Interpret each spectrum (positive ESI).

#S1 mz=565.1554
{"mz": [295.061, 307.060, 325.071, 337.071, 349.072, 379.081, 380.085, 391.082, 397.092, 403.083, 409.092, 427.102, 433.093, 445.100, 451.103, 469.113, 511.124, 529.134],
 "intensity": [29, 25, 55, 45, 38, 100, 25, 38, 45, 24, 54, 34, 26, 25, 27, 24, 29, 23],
 "label": ["C17H11O5+", "C18H11O5+", "C18H13O6+", "C19H13O6+", "", "", "", "", "C21H17O8+", "", "", "C22H19O9+", "C24H17O8+", "", "C24H19O9+", "C24H21O10+ (loss of C2H8O4)", "C26H23O11+ (loss of 3 H2O)", "C26H25O12+ (loss of 2 H2O)"]}
The ion is C26H29O14+. Class: Flavonoids. Confidence 1.00. RT = 3.2 min

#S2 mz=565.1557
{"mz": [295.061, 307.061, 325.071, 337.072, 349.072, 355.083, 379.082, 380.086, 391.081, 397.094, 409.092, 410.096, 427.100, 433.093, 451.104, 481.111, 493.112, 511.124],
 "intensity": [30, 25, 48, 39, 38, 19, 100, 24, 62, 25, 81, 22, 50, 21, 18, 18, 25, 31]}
The ion is C26H29O14+. RT = 3.2 min

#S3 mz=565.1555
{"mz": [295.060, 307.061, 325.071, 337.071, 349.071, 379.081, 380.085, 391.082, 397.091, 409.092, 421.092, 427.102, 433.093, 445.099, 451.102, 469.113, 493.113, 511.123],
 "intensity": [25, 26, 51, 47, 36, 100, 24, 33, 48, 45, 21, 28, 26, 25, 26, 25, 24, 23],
 "label": ["C17H11O5+", "C18H11O5+", "C18H13O6+", "C19H13O6+", "", "", "", "", "C21H17O8+", "", "C23H17O8+", "C22H19O9+", "C24H17O8+", "C18H21O13+", "C24H19O9+", "C24H21O10+ (loss of C2H8O4)", "C26H21O10+ (loss of H8O4)", "C26H23O11+ (loss of 3 H2O)"]}
The ion is C26H29O14+. Class: Flavonoids. Confidence 1.00. RT = 3.2 min

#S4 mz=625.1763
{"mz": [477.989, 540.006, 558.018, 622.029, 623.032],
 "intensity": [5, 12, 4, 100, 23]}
The ion is C28H33O16+. Some main peaks are unassigned, so the spectrum may be mixed. RT = 3.2 min

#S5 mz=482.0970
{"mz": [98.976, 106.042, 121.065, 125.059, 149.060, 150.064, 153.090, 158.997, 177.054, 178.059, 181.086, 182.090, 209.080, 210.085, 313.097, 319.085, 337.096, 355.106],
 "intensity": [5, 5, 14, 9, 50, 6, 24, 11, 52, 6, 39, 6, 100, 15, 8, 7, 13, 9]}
Low-mass fragments fit 121.065 C8H9O+. Formula: undetermined. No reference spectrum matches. RT = 3.3 min

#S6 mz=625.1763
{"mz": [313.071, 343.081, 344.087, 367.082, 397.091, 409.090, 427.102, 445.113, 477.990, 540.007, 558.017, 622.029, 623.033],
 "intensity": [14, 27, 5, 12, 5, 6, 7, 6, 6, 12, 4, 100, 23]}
The ion is C28H33O16+. Some main peaks are unassigned, so the spectrum may be mixed. RT = 3.4 min

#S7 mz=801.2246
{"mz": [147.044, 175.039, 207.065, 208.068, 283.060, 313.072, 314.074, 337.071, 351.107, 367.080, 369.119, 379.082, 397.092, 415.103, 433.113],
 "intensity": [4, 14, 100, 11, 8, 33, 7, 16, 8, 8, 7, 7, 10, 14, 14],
 "label": ["C9H7O2+", "C10H7O3+", "C11H11O4+", "", "C16H11O5+", "C17H13O6+", "", "C19H13O6+", "C17H19O8+", "C20H15O7+", "C17H21O9+", "C21H15O7+", "C21H17O8+", "C21H19O9+", "C21H21O10+"]}
Tentatively 6'''-O-Sinapoylsaponarin, COc1cc(C=CC(=O)OCC2OC(Oc3cc4oc(-c5ccc(O)cc5)cc(=O)c4c(O)c3C3OC(CO)C(O)C(O)C3O)C(O)C(O)C2O)cc(OC)c1O or a related isomer (C38H40O19, [M+H]+). Confidence 0.52. RT = 3.6 min.
Ranked candidates for C38H40O19 [M+H]+: 6'''-O-Sinapoylsaponarin, COc1cc(C=CC(=O)OCC2OC(Oc3cc4oc(-c5ccc(O)cc5)cc(=O)c4c(O)c3C3OC(CO)C(O)C(O)C3O)C(O)C(O)C2O)cc(OC)c1O, p=0.14 | 2''-O-(6-sinapoylglucosyl)isovitexin, COc1cc(C=CC(=O)OCC2OC(OC3C(c4c(O)cc5oc(-c6ccc(O)cc6)cc(=O)c5c4O)OC(CO)C(O)C3O)C(O)C(O)C2O)cc(OC)c1O, p=0.09 | something else, p=0.77

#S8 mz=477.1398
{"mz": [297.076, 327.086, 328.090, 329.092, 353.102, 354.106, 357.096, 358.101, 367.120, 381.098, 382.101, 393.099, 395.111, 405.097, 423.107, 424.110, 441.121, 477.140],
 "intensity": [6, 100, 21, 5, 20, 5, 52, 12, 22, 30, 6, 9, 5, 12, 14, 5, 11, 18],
 "label": ["C17H13O5+", "C18H15O6+", "", "", "C20H17O6+", "", "C19H17O7+", "", "", "C21H17O7+ (loss of C2H8O4)", "", "", "", "C23H17O7+ (loss of H8O4)", "C23H19O8+ (loss of 3 H2O)", "", "", "precursor"]}
Likely COc1cc(-c2cc(=O)c3c(O)c(C4OC(CO)C(O)C(O)C4O)c(OC)cc3o2)ccc1O or a close isomer (C23H24O11, [M+H]+). Confidence 0.82. RT = 3.6 min

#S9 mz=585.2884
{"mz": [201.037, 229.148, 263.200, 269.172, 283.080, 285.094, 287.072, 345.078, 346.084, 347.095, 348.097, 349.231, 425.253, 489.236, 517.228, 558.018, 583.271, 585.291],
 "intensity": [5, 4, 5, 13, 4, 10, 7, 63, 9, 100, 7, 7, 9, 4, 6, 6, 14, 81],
 "label": ["C6H10NaO6+", "", "C17H27O2+", "C13H26NaO4+", "", "C11H18NaO7+", "", "C12H18NaO10+", "", "C12H20NaO10+", "", "", "C23H37O7+", "", "", "", "", "precursor"]}
Likely formula C27H46O12 ([M+Na]+, ion C27H46NaO12+). Confidence 0.81. RT = 4.1 min

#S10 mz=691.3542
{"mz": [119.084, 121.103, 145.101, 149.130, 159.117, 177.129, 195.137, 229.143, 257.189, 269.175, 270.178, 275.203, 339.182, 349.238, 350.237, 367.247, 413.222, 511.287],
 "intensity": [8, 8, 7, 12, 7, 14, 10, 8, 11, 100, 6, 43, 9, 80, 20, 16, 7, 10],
 "label": ["", "", "C11H13+", "", "C12H15+", "", "C12H19O2+", "C12H21O4+", "C18H25O+", "C15H25O4+", "", "", "", "C21H33O4+", "", "C21H35O5+", "", ""]}
Tentatively CCC=CCC1C(=O)C=CC1CCCCCCCC(=O)OC(CO)COC1OC(COC2OC(CO)C(O)C(O)C2O)C(O)C(O)C1O or a related isomer (C33H54O15, [M+H]+). Confidence 0.50. RT = 5.2 min.
Ranked candidates for C33H54O15 [M+H]+: CCC=CCC1C(=O)C=CC1CCCCCCCC(=O)OCC(O)COC1OC(COC2OC(CO)C(O)C(O)C2O)C(O)C(O)C1O (in silico), p=0.07 | CCC=CCC1C(=O)C=CC1CCCCCCCC(=O)OC(CO)COC1OC(COC2OC(CO)C(O)C(O)C2O)C(O)C(O)C1O, p=0.06 | something else, p=0.87

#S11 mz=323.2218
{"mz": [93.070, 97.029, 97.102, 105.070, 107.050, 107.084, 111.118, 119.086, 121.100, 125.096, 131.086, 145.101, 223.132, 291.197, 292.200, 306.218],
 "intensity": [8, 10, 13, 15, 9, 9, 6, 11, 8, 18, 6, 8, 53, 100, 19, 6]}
The ion is C19H31O4+. RT = 7.0 min

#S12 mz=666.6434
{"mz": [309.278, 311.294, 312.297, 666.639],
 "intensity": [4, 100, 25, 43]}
Likely siloxane background ion. A better scan would help confirm this. Confidence 0.89. RT = 9.4 min

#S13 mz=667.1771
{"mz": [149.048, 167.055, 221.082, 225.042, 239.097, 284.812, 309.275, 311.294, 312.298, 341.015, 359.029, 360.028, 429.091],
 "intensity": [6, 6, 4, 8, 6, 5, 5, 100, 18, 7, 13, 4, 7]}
Likely siloxane background ion. Confidence 0.95. RT = 9.6 min

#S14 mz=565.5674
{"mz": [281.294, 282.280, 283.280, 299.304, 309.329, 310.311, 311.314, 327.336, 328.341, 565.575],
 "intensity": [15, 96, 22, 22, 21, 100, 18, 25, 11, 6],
 "label": ["C18H37N2+", "C18H36NO+", "", "", "", "C20H40NO+", "", "", "", ""]}
Best ion formula, uncertain: C36H73N2O2+. This spectrum alone may not be enough to confirm it. Confidence 0.83. RT = 9.8 min.
Ranked candidates for C36H72N2O2 [M+H]+: N-[2-(hexadecanoylamino)ethyl]octadecanamide, CCCCCCCCCCCCCCCCCC(=O)NCCNC(=O)CCCCCCCCCCCCCCC, p=0.11 | CCCCCCCCCCCCCCCC(=O)NCCN(CC)C(=O)CCCCCCCCCCCCCCC (in silico), p=0.05 | something else, p=0.84

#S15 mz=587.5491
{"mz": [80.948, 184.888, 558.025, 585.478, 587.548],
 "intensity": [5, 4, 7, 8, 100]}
The ion is C36H72N2NaO2+. Another ion of the same compound would help confirm this. RT = 9.9 min

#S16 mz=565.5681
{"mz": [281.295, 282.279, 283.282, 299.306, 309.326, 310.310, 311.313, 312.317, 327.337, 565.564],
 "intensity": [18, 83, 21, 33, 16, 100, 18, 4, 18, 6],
 "label": ["C18H37N2+", "C18H36NO+", "", "C18H39N2O+", "C20H41N2+", "C20H40NO+", "", "", "C20H43N2O+", "precursor"]}
Likely N-[2-(hexadecanoylamino)ethyl]octadecanamide, CCCCCCCCCCCCCCCCCC(=O)NCCNC(=O)CCCCCCCCCCCCCCC or a close isomer (C36H72N2O2, [M+H]+). Confidence 0.73. RT = 9.9 min.
Ranked candidates for C36H72N2O2 [M+H]+: N-[2-(hexadecanoylamino)ethyl]octadecanamide, CCCCCCCCCCCCCCCCCC(=O)NCCNC(=O)CCCCCCCCCCCCCCC, p=0.73 | something else, p=0.27

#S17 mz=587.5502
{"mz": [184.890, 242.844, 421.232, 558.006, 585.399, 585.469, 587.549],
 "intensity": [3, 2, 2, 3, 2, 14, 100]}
The ion is C36H72N2NaO2+. Another ion of the same compound would help confirm this. RT = 9.9 min

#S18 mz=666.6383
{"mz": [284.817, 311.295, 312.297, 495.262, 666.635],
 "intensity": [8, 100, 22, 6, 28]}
Candidate ion formulas, none certain: C42H84NO4+ (score 0.29, explains 42%). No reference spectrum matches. RT = 9.9 min

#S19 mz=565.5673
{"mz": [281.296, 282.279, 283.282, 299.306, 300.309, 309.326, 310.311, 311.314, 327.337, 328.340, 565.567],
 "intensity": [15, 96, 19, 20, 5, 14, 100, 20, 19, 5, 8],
 "label": ["C18H37N2+", "C18H36NO+", "", "C18H39N2O+", "", "C20H41N2+", "C20H40NO+", "", "C20H43N2O+", "", "precursor"]}
Likely N-[2-(hexadecanoylamino)ethyl]octadecanamide, CCCCCCCCCCCCCCCCCC(=O)NCCNC(=O)CCCCCCCCCCCCCCC or a close isomer (C36H72N2O2, [M+H]+). Confidence 0.73. RT = 9.9 min.
Ranked candidates for C36H72N2O2 [M+H]+: N-[2-(hexadecanoylamino)ethyl]octadecanamide, CCCCCCCCCCCCCCCCCC(=O)NCCNC(=O)CCCCCCCCCCCCCCC, p=0.73 | something else, p=0.27

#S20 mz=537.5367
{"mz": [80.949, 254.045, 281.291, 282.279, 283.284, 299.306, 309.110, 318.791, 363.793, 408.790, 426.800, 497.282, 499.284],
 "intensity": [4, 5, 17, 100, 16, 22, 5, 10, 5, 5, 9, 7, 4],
 "label": ["", "", "", "C18H36NO+", "", "C18H39N2O+", "", "", "", "", "", "", ""]}
Tentatively N-[2-(hexadecanoylamino)ethyl]hexadecanamide, CCCCCCCCCCCCCCCC(=O)NCCNC(=O)CCCCCCCCCCCCCCC or a related isomer (C34H68N2O2, [M+H]+). Class: Fatty Acyls. Confidence 0.63. RT = 10.0 min.
Ranked candidates for C34H68N2O2 [M+H]+: N-[2-(hexadecanoylamino)ethyl]hexadecanamide, CCCCCCCCCCCCCCCC(=O)NCCNC(=O)CCCCCCCCCCCCCCC, p=0.63 | something else, p=0.37

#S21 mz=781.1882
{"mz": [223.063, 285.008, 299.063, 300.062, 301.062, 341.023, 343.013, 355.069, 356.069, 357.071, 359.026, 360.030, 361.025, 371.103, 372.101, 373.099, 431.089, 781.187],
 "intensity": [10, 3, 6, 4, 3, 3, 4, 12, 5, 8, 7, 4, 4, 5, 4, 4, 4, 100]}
Formula: undetermined. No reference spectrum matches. RT = 10.0 min

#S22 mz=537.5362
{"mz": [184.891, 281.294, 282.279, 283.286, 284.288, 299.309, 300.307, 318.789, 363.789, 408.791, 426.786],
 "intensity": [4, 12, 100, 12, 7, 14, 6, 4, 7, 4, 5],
 "label": ["", "C18H37N2+", "C18H36NO+", "", "", "", "", "", "", "", ""]}
Tentatively N-[2-(hexadecanoylamino)ethyl]hexadecanamide, CCCCCCCCCCCCCCCC(=O)NCCNC(=O)CCCCCCCCCCCCCCC or a related isomer (C34H68N2O2, [M+H]+). A better scan would help confirm this. Confidence 0.68. RT = 10.0 min.
Ranked candidates for C34H68N2O2 [M+H]+: N-[2-(hexadecanoylamino)ethyl]hexadecanamide, CCCCCCCCCCCCCCCC(=O)NCCNC(=O)CCCCCCCCCCCCCCC, p=0.68 | something else, p=0.32

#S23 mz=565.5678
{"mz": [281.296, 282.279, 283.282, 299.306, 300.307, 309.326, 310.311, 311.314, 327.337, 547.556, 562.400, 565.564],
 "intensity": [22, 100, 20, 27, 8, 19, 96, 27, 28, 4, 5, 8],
 "label": ["C18H37N2+", "C18H36NO+", "", "C18H39N2O+", "", "C20H41N2+", "C20H40NO+", "", "C20H43N2O+", "C36H71N2O+ (loss of H2O)", "", "precursor"]}
Likely N-[2-(hexadecanoylamino)ethyl]octadecanamide, CCCCCCCCCCCCCCCCCC(=O)NCCNC(=O)CCCCCCCCCCCCCCC or a close isomer (C36H72N2O2, [M+H]+). Confidence 0.73. RT = 10.5 min.
Ranked candidates for C36H72N2O2 [M+H]+: N-[2-(hexadecanoylamino)ethyl]octadecanamide, CCCCCCCCCCCCCCCCCC(=O)NCCNC(=O)CCCCCCCCCCCCCCC, p=0.73 | something else, p=0.27

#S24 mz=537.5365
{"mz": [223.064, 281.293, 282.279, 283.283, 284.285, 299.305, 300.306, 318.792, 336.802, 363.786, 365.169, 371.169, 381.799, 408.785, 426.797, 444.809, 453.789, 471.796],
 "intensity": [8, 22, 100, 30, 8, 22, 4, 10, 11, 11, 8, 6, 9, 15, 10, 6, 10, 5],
 "label": ["", "", "C18H36NO+", "", "", "C18H39N2O+", "", "", "", "", "", "", "", "", "", "", "", ""]}
Tentatively N-[2-(hexadecanoylamino)ethyl]hexadecanamide, CCCCCCCCCCCCCCCC(=O)NCCNC(=O)CCCCCCCCCCCCCCC or a related isomer (C34H68N2O2, [M+H]+). A better scan would help confirm this. Confidence 0.67. RT = 10.5 min.
Ranked candidates for C34H68N2O2 [M+H]+: N-[2-(hexadecanoylamino)ethyl]hexadecanamide, CCCCCCCCCCCCCCCC(=O)NCCNC(=O)CCCCCCCCCCCCCCC, p=0.67 | something else, p=0.33

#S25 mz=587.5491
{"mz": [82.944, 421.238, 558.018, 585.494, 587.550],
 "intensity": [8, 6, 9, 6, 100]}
The ion is C36H72N2NaO2+. Another ion of the same compound would help confirm this. RT = 10.5 min

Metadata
Organism or sample type: Acinonyx jubatus
Instrument: maXis
Material: Grass mix - kikuya / bermuda
Study: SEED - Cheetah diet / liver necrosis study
Keywords: cheetah, liver, diet, food, fecal
